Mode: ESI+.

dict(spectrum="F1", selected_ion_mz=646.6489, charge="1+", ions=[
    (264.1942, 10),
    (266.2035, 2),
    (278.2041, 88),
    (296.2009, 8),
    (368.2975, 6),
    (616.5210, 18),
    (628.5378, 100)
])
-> Ion formula C43H84NO2+; adduct and structure open. A better scan would help confirm this. Much of the strong signal is not assigned to this ion. RT 1527 s.

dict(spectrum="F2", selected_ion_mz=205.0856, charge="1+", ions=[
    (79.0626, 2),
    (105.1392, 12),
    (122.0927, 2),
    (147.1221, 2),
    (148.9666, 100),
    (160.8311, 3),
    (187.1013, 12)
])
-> Best ion formula, uncertain: C12H13O3+. A better scan would help confirm this. Much of the strong signal is not assigned to this ion. RT 1540 s.

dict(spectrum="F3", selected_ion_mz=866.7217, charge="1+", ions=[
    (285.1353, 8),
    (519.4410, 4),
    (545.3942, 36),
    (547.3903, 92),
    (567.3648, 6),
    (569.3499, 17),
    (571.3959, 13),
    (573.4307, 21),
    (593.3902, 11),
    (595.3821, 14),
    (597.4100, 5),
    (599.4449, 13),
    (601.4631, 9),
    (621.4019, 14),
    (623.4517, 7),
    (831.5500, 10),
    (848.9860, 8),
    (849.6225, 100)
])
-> Best ion formula, uncertain: C55H96NO6+. Much of the strong signal is not assigned to this ion. RT 1564 s.

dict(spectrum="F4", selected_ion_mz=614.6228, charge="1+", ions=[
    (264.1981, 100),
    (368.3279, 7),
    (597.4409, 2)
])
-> Ion formula C42H80NO+; adduct and structure open. A better scan would help confirm this. Much of the strong signal is not assigned to this ion. RT 1519 s.

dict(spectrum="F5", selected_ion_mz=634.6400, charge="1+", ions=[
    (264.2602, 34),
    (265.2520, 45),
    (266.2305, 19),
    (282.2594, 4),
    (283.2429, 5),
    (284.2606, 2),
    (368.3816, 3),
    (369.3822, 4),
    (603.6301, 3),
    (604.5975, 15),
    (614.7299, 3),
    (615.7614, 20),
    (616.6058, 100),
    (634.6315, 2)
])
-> Best ion formula, uncertain: C42H82NO2+. What was isolated is the M+2 isotope of that ion. RT 1516 s.

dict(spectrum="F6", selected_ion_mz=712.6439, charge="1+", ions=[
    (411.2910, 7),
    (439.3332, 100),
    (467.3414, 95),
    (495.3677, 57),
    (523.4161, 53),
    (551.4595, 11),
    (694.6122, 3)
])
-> Best ion formula, uncertain: C43H86NO6+. Much of the strong signal is not assigned to this ion. RT 1554 s.

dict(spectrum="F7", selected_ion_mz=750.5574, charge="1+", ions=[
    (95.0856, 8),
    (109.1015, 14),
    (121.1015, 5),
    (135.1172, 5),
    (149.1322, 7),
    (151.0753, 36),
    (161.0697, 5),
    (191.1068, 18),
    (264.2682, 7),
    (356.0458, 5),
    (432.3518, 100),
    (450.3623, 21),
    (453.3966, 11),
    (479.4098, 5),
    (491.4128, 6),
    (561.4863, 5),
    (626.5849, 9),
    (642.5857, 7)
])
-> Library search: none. Formula: undetermined. Low-mass fragments fit 149.1322 C11H17+, 121.1015 C9H13+, 109.1015 C8H13+, 95.0856 C7H11+. RT 1528 s.

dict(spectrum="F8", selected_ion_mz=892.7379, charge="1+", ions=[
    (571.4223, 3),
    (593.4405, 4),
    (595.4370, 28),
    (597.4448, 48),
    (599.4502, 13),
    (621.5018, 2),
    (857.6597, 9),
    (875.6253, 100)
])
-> Best ion formula, uncertain: C57H98NO6+. Much of the strong signal is not assigned to this ion. RT 1557 s.

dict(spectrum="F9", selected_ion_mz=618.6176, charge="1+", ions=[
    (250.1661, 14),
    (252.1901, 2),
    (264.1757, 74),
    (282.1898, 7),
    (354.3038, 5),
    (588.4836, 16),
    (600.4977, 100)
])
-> Ion formula C41H80NO2+; adduct and structure open. A better scan would help confirm this. Much of the strong signal is not assigned to this ion. RT 1492 s.

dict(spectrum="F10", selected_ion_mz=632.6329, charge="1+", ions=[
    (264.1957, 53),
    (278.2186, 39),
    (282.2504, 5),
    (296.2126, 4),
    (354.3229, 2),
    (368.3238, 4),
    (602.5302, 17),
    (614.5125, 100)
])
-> Best ion formula, uncertain: C42H82NO2+. A better scan would help confirm this. Much of the strong signal is not assigned to this ion. RT 1506 s.

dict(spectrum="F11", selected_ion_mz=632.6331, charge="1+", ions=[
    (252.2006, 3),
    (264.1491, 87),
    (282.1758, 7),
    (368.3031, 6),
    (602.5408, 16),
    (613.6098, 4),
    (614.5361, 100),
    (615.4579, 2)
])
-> Ion formula C42H82NO2+; adduct and structure open. A better scan would help confirm this. Much of the strong signal is not assigned to this ion. RT 1528 s.

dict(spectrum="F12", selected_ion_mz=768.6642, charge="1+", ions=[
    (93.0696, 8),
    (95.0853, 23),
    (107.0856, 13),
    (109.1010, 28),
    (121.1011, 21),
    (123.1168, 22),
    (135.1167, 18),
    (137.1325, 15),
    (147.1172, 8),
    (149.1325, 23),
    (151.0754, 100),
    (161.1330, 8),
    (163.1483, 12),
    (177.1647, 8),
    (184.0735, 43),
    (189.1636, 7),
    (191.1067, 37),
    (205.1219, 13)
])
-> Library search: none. Formula: undetermined. Low-mass fragments fit 163.1483 C12H19+, 161.1330 C12H17+, 149.1325 C11H17+, 147.1172 C11H15+, 137.1325 C10H17+, 135.1167 C10H15+, 123.1168 C9H15+, 121.1011 C9H13+, 109.1010 C8H13+, 107.0856 C8H11+, 95.0853 C7H11+, 93.0696 C7H9+. RT 1551 s.

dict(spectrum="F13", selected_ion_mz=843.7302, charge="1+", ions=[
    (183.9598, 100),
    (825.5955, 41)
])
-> Best ion formula, uncertain: C49H100N2O6P+. Much of the strong signal is not assigned to this ion. RT 1506 s.

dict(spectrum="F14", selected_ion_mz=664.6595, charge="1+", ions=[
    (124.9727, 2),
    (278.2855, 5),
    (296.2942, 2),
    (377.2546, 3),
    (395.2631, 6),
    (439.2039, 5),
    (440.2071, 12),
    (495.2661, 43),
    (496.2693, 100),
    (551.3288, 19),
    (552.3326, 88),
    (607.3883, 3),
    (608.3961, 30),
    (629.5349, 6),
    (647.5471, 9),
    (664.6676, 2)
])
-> Best ion formula, uncertain: C43H86NO3+. Much of the strong signal is not assigned to this ion. RT 1530 s.

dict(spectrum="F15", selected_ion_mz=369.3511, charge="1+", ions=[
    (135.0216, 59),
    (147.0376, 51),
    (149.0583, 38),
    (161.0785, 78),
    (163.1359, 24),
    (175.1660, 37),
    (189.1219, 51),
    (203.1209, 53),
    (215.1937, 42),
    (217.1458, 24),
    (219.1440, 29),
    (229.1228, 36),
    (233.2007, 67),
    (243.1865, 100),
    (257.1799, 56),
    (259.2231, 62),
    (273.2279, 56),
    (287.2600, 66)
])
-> Ion formula C27H45+; adduct and structure open. A better scan would help confirm this. Much of the strong signal is not assigned to this ion. RT 1541 s.

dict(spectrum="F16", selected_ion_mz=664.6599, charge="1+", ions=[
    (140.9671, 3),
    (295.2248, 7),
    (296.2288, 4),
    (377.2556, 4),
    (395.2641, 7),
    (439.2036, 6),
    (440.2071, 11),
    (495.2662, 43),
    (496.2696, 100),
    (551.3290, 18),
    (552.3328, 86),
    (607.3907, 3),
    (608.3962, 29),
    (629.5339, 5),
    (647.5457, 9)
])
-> Best ion formula, uncertain: C43H86NO3+. Much of the strong signal is not assigned to this ion. RT 1540 s.

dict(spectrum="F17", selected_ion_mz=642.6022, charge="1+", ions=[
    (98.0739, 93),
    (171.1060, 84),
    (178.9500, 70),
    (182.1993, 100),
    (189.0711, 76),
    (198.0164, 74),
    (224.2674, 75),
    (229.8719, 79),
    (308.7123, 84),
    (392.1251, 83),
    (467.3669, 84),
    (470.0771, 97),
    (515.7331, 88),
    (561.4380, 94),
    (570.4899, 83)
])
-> Best ion formula, uncertain: C39H80NO5+. RT 1502 s.

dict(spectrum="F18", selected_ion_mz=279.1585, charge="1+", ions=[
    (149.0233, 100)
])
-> Ion C16H23O4+, likely [M+H]+ of C16H22O4; structure open. Likely class: Benzene and substituted derivatives. RT 1509 s.
Assigned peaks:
149.0233 = C8H5O3+
Candidates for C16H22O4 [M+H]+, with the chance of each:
0.27 Dibutyl phthalate, CCCCOC(=O)c1ccccc1C(=O)OCCCC
0.07 Octyl hydrogen phthalate, CCCCCCCCOC(=O)c1ccccc1C(=O)O
0.07 Diisobutyl phthalate, CC(C)COC(=O)c1ccccc1C(=O)OCC(C)C
0.59 other

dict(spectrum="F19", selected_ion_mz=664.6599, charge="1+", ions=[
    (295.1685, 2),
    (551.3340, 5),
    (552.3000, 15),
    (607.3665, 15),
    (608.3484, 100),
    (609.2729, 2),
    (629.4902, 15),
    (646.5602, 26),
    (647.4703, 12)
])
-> Best ion formula, uncertain: C43H86NO3+. A better scan would help confirm this. Much of the strong signal is not assigned to this ion. RT 1540 s.

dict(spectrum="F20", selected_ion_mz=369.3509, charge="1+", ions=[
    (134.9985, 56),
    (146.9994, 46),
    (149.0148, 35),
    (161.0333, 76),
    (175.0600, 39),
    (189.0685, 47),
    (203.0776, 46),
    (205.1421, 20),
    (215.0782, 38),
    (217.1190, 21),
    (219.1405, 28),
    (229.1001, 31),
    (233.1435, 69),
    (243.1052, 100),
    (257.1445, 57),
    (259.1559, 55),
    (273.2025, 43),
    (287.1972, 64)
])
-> Ion formula C27H45+; adduct and structure open. A better scan would help confirm this. Much of the strong signal is not assigned to this ion. RT 1521 s.

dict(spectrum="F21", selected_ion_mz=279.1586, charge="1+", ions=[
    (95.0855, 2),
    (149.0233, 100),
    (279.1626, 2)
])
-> Tentatively Dibutyl phthalate, CCCCOC(=O)c1ccccc1C(=O)OCCCC or a related isomer (C16H22O4, [M+H]+). Likely class: Benzene and substituted derivatives. RT 1526 s.
Assigned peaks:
149.0233 = C8H5O3+
Candidates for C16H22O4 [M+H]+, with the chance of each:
0.52 Dibutyl phthalate, CCCCOC(=O)c1ccccc1C(=O)OCCCC
0.07 Diisobutyl phthalate, CC(C)COC(=O)c1ccccc1C(=O)OCC(C)C
0.05 MEHP, CCCCC(CC)COC(=O)c1ccccc1C(=O)O
0.36 other

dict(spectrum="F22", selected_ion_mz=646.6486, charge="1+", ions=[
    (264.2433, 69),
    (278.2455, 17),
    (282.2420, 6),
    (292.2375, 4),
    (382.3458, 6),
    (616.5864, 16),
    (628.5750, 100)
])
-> Best ion formula, uncertain: C43H84NO2+. A better scan would help confirm this. Much of the strong signal is not assigned to this ion. RT 1536 s.

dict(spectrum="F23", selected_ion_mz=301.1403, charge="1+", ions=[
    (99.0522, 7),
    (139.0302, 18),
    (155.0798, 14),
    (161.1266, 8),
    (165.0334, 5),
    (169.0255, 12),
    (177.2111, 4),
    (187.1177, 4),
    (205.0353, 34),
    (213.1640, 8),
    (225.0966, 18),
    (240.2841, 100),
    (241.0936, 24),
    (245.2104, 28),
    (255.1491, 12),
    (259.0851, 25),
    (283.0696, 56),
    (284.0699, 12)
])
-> Best ion formula, uncertain: C16H22NaO4+. A better scan would help confirm this. RT 1530 s.

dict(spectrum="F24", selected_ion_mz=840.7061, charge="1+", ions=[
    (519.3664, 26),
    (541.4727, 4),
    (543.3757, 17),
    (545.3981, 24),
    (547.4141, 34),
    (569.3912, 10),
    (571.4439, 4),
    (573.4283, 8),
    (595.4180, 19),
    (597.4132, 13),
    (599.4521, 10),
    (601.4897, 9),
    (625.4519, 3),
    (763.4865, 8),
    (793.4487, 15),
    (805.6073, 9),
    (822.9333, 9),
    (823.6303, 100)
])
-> Best ion formula, uncertain: C53H94NO6+. Much of the strong signal is not assigned to this ion. RT 1553 s.

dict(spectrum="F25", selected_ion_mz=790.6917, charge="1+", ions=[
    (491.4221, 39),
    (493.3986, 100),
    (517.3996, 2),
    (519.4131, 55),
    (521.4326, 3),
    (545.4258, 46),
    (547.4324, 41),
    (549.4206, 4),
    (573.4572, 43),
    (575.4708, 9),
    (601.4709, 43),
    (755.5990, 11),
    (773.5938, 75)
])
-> Best ion formula, uncertain: C49H92NO6+. A better scan would help confirm this. Much of the strong signal is not assigned to this ion. RT 1560 s.

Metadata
Organism or sample type: Homo sapiens
Instrument: LTQ Velos ETD
Study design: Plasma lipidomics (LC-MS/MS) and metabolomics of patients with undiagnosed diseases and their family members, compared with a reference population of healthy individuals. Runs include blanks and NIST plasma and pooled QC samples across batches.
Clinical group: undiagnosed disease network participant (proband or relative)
Material: blood plasma
Method: LC-MS/MS lipidomics, positive mode
Dataset: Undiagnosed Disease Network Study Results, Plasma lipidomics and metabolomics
